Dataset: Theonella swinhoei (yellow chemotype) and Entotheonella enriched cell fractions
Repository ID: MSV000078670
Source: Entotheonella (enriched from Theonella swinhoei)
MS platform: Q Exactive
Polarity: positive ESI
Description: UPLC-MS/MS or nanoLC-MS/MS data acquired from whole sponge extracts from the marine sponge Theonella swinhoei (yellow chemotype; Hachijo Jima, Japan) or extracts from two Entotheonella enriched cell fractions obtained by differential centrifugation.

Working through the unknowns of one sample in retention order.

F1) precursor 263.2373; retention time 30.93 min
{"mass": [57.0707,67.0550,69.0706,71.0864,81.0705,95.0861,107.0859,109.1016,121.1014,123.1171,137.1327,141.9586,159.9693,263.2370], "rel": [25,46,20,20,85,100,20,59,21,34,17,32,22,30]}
By mass alone: 137.1327 C10H17+, 123.1171 C9H15+, 121.1014 C9H13+, 109.1016 C8H13+, 107.0859 C8H11+, 95.0861 C7H11+, 81.0705 C6H9+, 71.0864 C5H11+, 69.0706 C5H9+, 67.0550 C5H7+, 57.0707 C4H9+.

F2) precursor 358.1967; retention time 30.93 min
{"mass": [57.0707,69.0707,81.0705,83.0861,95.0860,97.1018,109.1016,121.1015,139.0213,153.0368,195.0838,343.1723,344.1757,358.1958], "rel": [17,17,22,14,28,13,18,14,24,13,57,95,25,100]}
By mass alone: 121.1015 C9H13+, 109.1016 C8H13+, 97.1018 C7H13+, 95.0860 C7H11+, 83.0861 C6H11+, 81.0705 C6H9+, 69.0707 C5H9+, 57.0707 C4H9+.

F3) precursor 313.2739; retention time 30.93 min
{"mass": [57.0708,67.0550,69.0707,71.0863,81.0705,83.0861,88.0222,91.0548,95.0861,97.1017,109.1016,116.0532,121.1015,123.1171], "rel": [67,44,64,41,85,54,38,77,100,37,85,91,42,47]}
By mass alone: 123.1171 C9H15+, 109.1016 C8H13+, 97.1017 C7H13+, 95.0861 C7H11+, 91.0548 C7H7+, 83.0861 C6H11+, 81.0705 C6H9+, 71.0863 C5H11+, 69.0707 C5H9+, 67.0550 C5H7+.

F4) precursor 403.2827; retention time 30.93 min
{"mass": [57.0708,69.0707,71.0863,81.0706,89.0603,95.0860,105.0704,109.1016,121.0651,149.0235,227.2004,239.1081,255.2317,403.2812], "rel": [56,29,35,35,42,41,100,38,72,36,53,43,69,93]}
By mass alone: 121.0651 C8H9O+, 109.1016 C8H13+, 105.0704 C8H9+, 95.0860 C7H11+, 89.0603 C4H9O2+, 81.0706 C6H9+, 71.0863 C5H11+, 69.0707 C5H9+.

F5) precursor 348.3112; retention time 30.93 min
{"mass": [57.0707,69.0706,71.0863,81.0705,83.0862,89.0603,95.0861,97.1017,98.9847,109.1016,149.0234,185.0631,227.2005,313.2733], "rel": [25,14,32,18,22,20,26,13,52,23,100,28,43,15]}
By mass alone: 109.1016 C8H13+, 97.1017 C7H13+, 95.0861 C7H11+, 89.0603 C4H9O2+, 83.0862 C6H11+, 81.0705 C6H9+, 71.0863 C5H11+, 69.0706 C5H9+.

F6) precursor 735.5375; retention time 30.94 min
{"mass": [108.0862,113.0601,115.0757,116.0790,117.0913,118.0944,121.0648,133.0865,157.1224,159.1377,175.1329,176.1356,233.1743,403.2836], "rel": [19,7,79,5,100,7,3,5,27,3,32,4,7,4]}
By mass alone: 117.0913 C6H13O2+, 115.0757 C6H11O2+, 113.0601 C6H9O2+.

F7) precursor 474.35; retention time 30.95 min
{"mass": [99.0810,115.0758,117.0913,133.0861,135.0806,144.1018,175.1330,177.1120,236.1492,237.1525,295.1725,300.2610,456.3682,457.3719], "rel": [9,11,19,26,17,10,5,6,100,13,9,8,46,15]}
By mass alone: 117.0913 C6H13O2+, 115.0758 C6H11O2+, 99.0810 C6H11O+.

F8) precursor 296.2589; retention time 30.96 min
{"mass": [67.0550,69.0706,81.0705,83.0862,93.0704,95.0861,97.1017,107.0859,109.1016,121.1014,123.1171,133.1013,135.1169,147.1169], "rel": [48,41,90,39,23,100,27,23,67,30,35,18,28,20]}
By mass alone: 135.1169 C10H15+, 123.1171 C9H15+, 121.1014 C9H13+, 109.1016 C8H13+, 107.0859 C8H11+, 97.1017 C7H13+, 95.0861 C7H11+, 93.0704 C7H9+, 83.0862 C6H11+, 81.0705 C6H9+, 69.0706 C5H9+, 67.0550 C5H7+.

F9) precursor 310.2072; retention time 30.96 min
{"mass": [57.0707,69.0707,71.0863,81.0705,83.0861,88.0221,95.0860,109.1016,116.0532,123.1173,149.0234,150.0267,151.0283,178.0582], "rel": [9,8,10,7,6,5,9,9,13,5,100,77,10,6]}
By mass alone: 109.1016 C8H13+, 95.0860 C7H11+, 83.0861 C6H11+, 81.0705 C6H9+, 71.0863 C5H11+, 69.0707 C5H9+.

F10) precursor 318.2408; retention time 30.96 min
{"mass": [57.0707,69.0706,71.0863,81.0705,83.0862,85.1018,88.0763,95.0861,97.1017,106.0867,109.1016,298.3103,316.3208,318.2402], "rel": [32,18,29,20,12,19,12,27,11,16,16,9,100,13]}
By mass alone: 109.1016 C8H13+, 106.0867 C4H12NO2+, 97.1017 C7H13+, 95.0861 C7H11+, 88.0763 C4H10NO+, 85.1018 C6H13+, 83.0862 C6H11+, 81.0705 C6H9+, 71.0863 C5H11+, 69.0706 C5H9+.

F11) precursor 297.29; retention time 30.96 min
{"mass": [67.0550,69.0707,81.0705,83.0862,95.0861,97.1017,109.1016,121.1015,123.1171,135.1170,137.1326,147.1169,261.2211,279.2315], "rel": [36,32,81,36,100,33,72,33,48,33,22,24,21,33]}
By mass alone: 137.1326 C10H17+, 123.1171 C9H15+, 109.1016 C8H13+, 97.1017 C7H13+, 95.0861 C7H11+, 83.0862 C6H11+, 81.0705 C6H9+, 69.0707 C5H9+, 67.0550 C5H7+.

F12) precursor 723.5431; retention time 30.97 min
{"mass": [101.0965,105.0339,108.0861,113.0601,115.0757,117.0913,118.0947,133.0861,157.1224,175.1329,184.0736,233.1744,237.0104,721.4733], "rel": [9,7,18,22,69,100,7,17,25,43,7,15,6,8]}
By mass alone: 117.0913 C6H13O2+, 115.0757 C6H11O2+, 113.0601 C6H9O2+, 101.0965 C6H13O+.

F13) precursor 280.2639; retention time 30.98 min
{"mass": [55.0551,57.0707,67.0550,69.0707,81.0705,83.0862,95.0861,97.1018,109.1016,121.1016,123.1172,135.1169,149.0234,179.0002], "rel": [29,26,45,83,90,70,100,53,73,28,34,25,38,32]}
By mass alone: 135.1169 C10H15+, 123.1172 C9H15+, 121.1016 C9H13+, 109.1016 C8H13+, 97.1018 C7H13+, 95.0861 C7H11+, 83.0862 C6H11+, 81.0705 C6H9+, 69.0707 C5H9+, 67.0550 C5H7+.

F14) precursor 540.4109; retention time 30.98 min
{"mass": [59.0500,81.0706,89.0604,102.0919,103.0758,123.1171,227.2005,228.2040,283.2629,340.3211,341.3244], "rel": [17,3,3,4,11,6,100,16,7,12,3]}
By mass alone: 123.1171 C9H15+, 103.0758 C5H11O2+, 59.0500 C3H7O+.

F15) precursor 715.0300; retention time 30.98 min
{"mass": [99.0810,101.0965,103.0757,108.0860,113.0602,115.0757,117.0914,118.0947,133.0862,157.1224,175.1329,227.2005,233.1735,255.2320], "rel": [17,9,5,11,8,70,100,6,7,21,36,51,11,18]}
By mass alone: 117.0914 C6H13O2+, 115.0757 C6H11O2+, 113.0602 C6H9O2+, 103.0757 C5H11O2+, 101.0965 C6H13O+, 99.0810 C6H11O+.

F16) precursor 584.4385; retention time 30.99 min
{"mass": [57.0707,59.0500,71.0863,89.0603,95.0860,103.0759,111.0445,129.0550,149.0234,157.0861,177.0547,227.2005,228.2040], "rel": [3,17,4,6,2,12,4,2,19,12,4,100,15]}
By mass alone: 103.0759 C5H11O2+, 89.0603 C4H9O2+, 59.0500 C3H7O+.

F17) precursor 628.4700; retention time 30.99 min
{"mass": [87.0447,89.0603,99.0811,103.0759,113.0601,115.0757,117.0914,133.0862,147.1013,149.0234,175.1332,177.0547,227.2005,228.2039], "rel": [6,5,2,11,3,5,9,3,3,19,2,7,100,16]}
By mass alone: 117.0914 C6H13O2+, 115.0757 C6H11O2+, 103.0759 C5H11O2+, 89.0603 C4H9O2+, 87.0447 C4H7O2+.

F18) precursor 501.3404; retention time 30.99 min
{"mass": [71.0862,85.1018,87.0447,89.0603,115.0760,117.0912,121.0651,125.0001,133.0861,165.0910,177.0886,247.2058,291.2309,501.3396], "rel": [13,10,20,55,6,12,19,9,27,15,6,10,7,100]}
By mass alone: 121.0651 C8H9O+, 117.0912 C6H13O2+, 115.0760 C6H11O2+, 89.0603 C4H9O2+, 87.0447 C4H7O2+, 85.1018 C6H13+, 71.0862 C5H11+.

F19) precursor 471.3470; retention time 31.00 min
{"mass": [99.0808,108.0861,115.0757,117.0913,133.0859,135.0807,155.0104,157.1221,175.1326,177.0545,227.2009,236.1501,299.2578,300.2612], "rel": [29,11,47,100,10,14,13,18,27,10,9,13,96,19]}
By mass alone: 135.0807 C9H11O+, 117.0913 C6H13O2+, 115.0757 C6H11O2+, 99.0808 C6H11O+.

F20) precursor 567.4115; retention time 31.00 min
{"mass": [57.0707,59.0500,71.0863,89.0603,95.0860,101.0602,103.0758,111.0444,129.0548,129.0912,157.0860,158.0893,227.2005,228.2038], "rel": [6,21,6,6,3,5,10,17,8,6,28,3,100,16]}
By mass alone: 129.0912 C7H13O2+, 129.0548 C6H9O3+, 111.0444 C6H7O2+, 103.0758 C5H11O2+, 89.0603 C4H9O2+, 71.0863 C5H11+, 59.0500 C3H7O+, 57.0707 C4H9+.

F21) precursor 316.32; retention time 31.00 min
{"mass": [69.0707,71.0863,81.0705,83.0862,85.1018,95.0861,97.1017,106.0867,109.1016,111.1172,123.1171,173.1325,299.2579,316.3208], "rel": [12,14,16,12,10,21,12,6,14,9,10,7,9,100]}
By mass alone: 111.1172 C8H15+, 109.1016 C8H13+, 106.0867 C4H12NO2+, 97.1017 C7H13+, 95.0861 C7H11+, 85.1018 C6H13+, 83.0862 C6H11+, 81.0705 C6H9+, 71.0863 C5H11+, 69.0707 C5H9+.

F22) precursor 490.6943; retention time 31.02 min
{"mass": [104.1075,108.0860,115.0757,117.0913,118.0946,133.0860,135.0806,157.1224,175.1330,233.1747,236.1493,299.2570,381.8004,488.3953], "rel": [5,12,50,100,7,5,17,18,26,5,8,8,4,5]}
By mass alone: 135.0806 C9H11O+, 117.0913 C6H13O2+, 115.0757 C6H11O2+.

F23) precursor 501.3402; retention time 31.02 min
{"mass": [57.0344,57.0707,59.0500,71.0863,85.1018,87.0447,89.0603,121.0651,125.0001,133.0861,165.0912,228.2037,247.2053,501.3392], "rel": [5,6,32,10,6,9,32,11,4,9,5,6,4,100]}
By mass alone: 121.0651 C8H9O+, 89.0603 C4H9O2+, 87.0447 C4H7O2+, 85.1018 C6H13+, 71.0863 C5H11+, 59.0500 C3H7O+, 57.0707 C4H9+.

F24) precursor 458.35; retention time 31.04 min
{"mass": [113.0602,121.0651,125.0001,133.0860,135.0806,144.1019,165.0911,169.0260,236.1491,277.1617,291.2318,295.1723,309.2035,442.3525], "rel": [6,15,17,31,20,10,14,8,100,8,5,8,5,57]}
By mass alone: 121.0651 C8H9O+, 113.0602 C6H9O2+.

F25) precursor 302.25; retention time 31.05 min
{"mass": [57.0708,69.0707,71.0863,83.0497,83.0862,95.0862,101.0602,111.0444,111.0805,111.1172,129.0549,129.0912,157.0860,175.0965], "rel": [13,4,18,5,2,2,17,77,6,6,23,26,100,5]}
By mass alone: 111.1172 C8H15+, 101.0602 C5H9O2+, 83.0497 C5H7O+, 71.0863 C5H11+.

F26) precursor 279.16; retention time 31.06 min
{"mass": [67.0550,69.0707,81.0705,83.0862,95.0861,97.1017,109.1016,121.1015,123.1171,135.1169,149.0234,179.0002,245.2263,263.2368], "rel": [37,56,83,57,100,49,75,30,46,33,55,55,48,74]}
By mass alone: 135.1169 C10H15+, 123.1171 C9H15+, 121.1015 C9H13+, 109.1016 C8H13+, 97.1017 C7H13+, 95.0861 C7H11+, 83.0862 C6H11+, 81.0705 C6H9+, 69.0707 C5H9+, 67.0550 C5H7+.

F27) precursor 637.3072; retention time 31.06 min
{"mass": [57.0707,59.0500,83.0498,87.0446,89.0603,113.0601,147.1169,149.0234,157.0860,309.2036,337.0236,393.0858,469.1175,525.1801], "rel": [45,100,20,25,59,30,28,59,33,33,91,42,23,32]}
By mass alone: 113.0601 C6H9O2+, 89.0603 C4H9O2+, 87.0446 C4H7O2+, 83.0498 C5H7O+, 59.0500 C3H7O+.

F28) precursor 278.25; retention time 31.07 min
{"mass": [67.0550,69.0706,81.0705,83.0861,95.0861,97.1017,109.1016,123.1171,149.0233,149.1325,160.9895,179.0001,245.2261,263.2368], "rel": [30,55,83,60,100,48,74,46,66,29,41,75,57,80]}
By mass alone: 123.1171 C9H15+, 109.1016 C8H13+, 97.1017 C7H13+, 95.0861 C7H11+, 83.0861 C6H11+, 81.0705 C6H9+, 69.0706 C5H9+, 67.0550 C5H7+.

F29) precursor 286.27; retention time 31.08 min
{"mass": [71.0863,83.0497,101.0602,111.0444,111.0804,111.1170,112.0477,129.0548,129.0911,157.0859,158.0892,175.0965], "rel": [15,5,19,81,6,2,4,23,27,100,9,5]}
By mass alone: 83.0497 C5H7O+, 71.0863 C5H11+.
